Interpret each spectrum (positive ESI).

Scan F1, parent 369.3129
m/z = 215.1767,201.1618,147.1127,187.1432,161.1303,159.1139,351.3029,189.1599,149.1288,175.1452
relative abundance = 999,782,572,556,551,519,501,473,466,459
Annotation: Ion formula C26H41O+; adduct and structure open. A better scan would help confirm this. Some main peaks are unassigned, so the spectrum may be mixed. Observed at 393 s.

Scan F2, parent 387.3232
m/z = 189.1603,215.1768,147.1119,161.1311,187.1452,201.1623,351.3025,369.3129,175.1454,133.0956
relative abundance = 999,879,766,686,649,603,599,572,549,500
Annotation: Ion formula C26H43O2+; adduct and structure open. Class: Steroids and steroid derivatives. Confidence 1.00. Observed at 394 s.
Chance of each structure: CC(O)C(O)CCC(C)C1CCC2C3C(O)CC4CC(O)CCC4(C)C3CCC12C as [M+H-2H2O]+ (in silico): 8% | CCC(=O)CCC(C)C1CCC2C3CC=C4CC(O)CCC4(C)C3CCC12C as [M+H]+: 4% | CC(CCC(O)CCO)C1CCC2C3C(O)CC4CC(O)CCC4(C)C3CCC12C as [M+H-2H2O]+ (in silico): 4% | CC(=O)CCCC(C)C1CCC2C3CC=C4CC(O)CCC4(C)C3CCC12C as [M+H]+: 3% | something else: 81%
Peak formulas, by exact mass: 161.1311: C12H17+ | 175.1454: C13H19+ | 187.1452: C14H19+ | 201.1623: C15H21+ | 215.1768: C16H23+ | 351.3025: C26H39+ (loss of 2 H2O) | 369.3129: C26H41O+ (loss of H2O)

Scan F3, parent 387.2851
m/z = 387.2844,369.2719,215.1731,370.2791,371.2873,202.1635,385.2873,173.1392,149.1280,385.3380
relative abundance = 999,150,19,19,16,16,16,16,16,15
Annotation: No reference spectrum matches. Candidate ion formulas, none certain: C20H39N2O5+ (61% of fragment height). If right, neutral C20H38N2O5, [M+H]+. If C20H39N2O5+: assigned ions: 369.2719 C20H37N2O4+, 215.1731 C11H23N2O2+, 149.1280 C6H17N2O2+. Mass differences fit H2O to 369.2719. Observed at 408 s.

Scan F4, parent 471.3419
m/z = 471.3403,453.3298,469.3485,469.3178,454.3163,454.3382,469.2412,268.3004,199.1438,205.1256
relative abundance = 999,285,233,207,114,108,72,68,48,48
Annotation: Tentative composition C30H47O4+. A better scan would help confirm this. Observed at 410 s.

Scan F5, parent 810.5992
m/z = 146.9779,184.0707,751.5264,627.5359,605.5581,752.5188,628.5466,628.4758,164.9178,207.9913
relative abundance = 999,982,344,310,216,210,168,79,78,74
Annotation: Tentative composition C46H85NO8P+. Confidence 0.76. Observed at 430 s.
Peak formulas, by exact mass: 184.0707: C5H15NO4P+ | 751.5264: C43H76O8P+ (loss of C3H9N) | 752.5188: C42H75NO8P+ (loss of C4H10)

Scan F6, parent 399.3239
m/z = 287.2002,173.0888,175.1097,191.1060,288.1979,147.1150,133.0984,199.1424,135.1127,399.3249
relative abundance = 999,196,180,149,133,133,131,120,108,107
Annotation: Tentative composition C27H43O2+. Confidence 0.56. Observed at 431 s.
Peak formulas, by exact mass: 147.1150: C11H15+ | 175.1097: C12H15O+ | 191.1060: C12H15O2+ | 287.2002: C19H27O2+ | 399.3249: C27H43O2+ precursor

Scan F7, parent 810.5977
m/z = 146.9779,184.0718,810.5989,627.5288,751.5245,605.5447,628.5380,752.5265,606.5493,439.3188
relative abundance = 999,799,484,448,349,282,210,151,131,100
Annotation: Ion formula C44H86NNaO8P+; adduct and structure open. A better scan would help confirm this. Confidence 0.91. Observed at 450 s.
Peak formulas, by exact mass: 439.3188: C29H43O3+ | 751.5245: C41H77NaO8P+ (loss of C3H9N) | 810.5989: C44H86NNaO8P+ precursor

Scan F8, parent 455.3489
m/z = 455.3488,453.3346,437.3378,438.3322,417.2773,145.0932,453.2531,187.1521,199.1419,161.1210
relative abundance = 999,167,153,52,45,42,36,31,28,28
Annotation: Tentative composition C30H47O3+. Observed at 459 s.

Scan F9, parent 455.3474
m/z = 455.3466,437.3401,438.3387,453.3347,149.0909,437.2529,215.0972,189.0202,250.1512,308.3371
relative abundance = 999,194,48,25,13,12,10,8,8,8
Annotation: Tentative composition C30H47O3+. The call may need more than this one scan. Confidence 0.61. Observed at 460 s.
Peak formulas, by exact mass: 437.3401: C30H45O2+ (loss of H2O) | 455.3466: C30H47O3+ precursor

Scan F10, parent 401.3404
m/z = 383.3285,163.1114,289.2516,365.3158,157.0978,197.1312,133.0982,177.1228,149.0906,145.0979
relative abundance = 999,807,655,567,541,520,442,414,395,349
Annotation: Ion formula C27H45O2+; adduct and structure open. Some main peaks are unassigned, so the spectrum may be mixed. Observed at 462 s.

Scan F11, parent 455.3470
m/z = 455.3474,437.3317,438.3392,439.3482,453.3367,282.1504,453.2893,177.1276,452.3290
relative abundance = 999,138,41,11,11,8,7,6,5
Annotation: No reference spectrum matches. Candidate ion formulas, none certain: C25H47N2O5+ (62% of fragment height). Mass differences fit H2O to 437.3317. Observed at 465 s.

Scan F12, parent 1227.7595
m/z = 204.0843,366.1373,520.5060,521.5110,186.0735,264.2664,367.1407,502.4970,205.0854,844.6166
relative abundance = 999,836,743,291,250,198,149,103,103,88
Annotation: Tentatively CCCCCCCCCCCCCC=CC(O)C(COC1OC(CO)C(OC2OC(COC3OC(CO)C(O)C(O)C3NC(C)=O)C(O)C(OC3OC(CO)C(O)C(O)C3O)C2O)C(O)C1O)NC(=O)CCCCCCCCCCCCCCC or a related isomer (C60H110N2O23, [M+H]+). Confidence 0.52. Observed at 470 s.
Peak formulas, by exact mass: 186.0735: C8H12NO4+ | 204.0843: C8H14NO5+ | 264.2664: C18H34N+ | 366.1373: C14H24NO10+ | 502.4970: C34H64NO+

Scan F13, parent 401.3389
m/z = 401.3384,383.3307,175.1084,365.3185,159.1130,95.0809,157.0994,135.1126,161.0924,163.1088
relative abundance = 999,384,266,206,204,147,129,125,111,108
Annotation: Ion formula C27H45O2+; adduct and structure open. Observed at 480 s.

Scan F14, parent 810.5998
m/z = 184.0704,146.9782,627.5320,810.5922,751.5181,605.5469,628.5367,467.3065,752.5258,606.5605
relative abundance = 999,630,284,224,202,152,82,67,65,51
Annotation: Ion formula C44H86NNaO8P+; adduct and structure open. A better scan would help confirm this. Confidence 0.90. Observed at 480 s.
Peak formulas, by exact mass: 467.3065: C23H48O7P+ | 606.5605: C42H72NO+ | 751.5181: C41H77NaO8P+ (loss of C3H9N) | 810.5922: C44H86NNaO8P+ precursor

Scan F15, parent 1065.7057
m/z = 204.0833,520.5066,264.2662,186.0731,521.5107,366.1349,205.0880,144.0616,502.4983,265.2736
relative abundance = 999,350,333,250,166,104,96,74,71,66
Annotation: Tentatively CCCCCCCCCCCCCC=CC(O)C(COC1OC(CO)C(OC2OC(CO)C(O)C(OC3OC(CO)C(O)C(O)C3NC(C)=O)C2O)C(O)C1O)NC(=O)CCCCCCCCCCCCCCC or a related isomer (C54H100N2O18, [M+H]+). Confidence 0.53. Observed at 485 s.
Chance of each structure for C54H100N2O18 [M+H]+: CCCCCCCCCCCCCC=CC(O)C(COC1OC(CO)C(OC2OC(CO)C(O)C(OC3OC(CO)C(O)C(O)C3NC(C)=O)C2O)C(O)C1O)NC(=O)CCCCCCCCCCCCCCC: 18% | GA2 d18:1/16:0, CCCCCCCCCCCCCC=CC(O)C(COC1OC(CO)C(OC2OC(CO)C(OC3OC(CO)C(O)C(O)C3NC(C)=O)C(O)C2O)C(O)C1O)NC(=O)CCCCCCCCCCCCCCC: 17% | something else: 65%
Peak formulas, by exact mass: 186.0731: C8H12NO4+ | 204.0833: C8H14NO5+ | 264.2662: C18H34N+ | 366.1349: C14H24NO10+

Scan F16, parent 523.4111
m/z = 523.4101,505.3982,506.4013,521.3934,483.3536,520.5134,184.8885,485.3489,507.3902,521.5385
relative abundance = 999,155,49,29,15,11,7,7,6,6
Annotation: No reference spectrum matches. Candidate ion formulas, none certain: C30H55N2O5+ (55% of fragment height). If right, neutral C30H54N2O5, [M+H]+. Mass differences fit H2O to 505.3982. Observed at 506 s.

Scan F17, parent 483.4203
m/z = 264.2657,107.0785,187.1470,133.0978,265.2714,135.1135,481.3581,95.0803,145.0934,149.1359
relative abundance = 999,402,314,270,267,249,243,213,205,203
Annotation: Tentative composition C33H55O2+. Some main peaks are unassigned, so the spectrum may be mixed. Observed at 510 s.

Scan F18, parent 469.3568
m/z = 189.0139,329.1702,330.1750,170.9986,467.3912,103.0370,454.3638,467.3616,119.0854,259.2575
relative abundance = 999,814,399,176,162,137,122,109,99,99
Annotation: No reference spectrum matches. No formula scored well. Fragments with one fitting formula: 119.0854 C9H11+, 103.0370 C4H7O3+. Observed at 529 s.

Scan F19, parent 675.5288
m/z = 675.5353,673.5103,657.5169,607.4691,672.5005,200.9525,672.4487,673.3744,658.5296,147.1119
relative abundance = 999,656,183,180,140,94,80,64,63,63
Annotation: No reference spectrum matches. No formula scored well. Mass differences fit H2O to 657.5169. Observed at 534 s.

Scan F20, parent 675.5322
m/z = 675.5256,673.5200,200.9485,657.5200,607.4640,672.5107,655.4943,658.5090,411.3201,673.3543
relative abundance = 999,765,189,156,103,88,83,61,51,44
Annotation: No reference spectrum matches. No formula scored well. Mass differences fit H2O to 657.5200, C5H8 to 607.4640. Observed at 539 s.

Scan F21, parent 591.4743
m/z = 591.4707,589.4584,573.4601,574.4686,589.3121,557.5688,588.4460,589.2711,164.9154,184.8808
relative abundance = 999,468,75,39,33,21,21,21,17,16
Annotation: Ion formula C38H64NaO3+; adduct and structure open. This ion alone may not settle the call. Observed at 540 s.

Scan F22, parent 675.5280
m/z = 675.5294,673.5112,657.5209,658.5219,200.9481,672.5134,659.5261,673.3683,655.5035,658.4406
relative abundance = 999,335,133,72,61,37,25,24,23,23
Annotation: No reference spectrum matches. Candidate ion formulas, none certain: C37H75N2O6S+ (57% of fragment height). Observed at 544 s.

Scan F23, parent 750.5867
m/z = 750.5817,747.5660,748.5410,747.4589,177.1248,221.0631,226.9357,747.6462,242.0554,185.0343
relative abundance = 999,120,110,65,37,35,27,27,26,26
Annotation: Tentative composition C44H80NO8+. A better scan would help confirm this. Observed at 548 s.

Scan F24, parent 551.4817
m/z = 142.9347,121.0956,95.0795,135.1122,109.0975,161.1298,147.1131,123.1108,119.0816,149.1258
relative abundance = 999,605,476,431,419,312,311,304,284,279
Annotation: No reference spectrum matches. No formula scored well. Fragments with one fitting formula: 149.1258 C6H17N2O2+. Observed at 549 s.

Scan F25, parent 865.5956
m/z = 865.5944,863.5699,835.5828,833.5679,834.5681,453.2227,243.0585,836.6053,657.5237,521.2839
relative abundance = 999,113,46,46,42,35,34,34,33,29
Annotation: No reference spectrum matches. No formula scored well. Mass differences fit CH2O to 835.5828, CH4O to 833.5679. Observed at 558 s.

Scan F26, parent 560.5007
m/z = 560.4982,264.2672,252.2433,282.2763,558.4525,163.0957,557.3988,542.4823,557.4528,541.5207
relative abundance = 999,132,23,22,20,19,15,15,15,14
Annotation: Likely the lipid Cer 34:1;O2 (C34H67NO3, [M+Na]+). This ion alone may not settle the call. Confidence 0.73. Observed at 563 s.
Peak formulas, by exact mass: 264.2672: C18H34N+ | 282.2763: C18H36NO+ | 542.4823: C34H65NNaO2+ (loss of H2O) | 560.4982: C34H67NNaO3+ precursor

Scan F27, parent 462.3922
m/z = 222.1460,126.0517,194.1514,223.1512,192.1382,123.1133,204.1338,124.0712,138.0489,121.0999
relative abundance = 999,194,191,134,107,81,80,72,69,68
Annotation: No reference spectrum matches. No formula scored well. Fragments with one fitting formula: 121.0999 C9H13+. Observed at 566 s.

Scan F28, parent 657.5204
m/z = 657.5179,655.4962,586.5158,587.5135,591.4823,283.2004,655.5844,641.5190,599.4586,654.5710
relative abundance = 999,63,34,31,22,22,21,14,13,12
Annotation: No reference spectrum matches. Candidate ion formulas, none certain: C40H69N2O5+ (58% of fragment height). Observed at 573 s.

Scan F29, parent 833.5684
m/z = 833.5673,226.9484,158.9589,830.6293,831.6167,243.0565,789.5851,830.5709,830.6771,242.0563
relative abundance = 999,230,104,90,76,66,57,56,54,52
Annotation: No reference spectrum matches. No formula scored well. Observed at 573 s.

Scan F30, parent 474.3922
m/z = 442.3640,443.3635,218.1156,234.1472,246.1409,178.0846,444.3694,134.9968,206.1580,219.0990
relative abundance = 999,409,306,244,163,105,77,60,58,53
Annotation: Likely formula C30H51NO3 ([M+H]+, ion C30H52NO3+). Confidence 0.76. Observed at 574 s.
Peak formulas, by exact mass: 178.0846: C10H12NO2+ | 218.1156: C13H16NO2+ | 219.0990: C13H15O3+ | 234.1472: C14H20NO2+ | 442.3640: C29H48NO2+ (loss of CH4O)

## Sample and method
Source given for the study: animalia
Acquired on: maXis
Preparation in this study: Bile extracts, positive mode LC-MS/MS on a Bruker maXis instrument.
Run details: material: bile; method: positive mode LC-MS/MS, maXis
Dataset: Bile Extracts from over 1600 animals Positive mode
Keywords: Bile Acids, Animals, Bile Salts
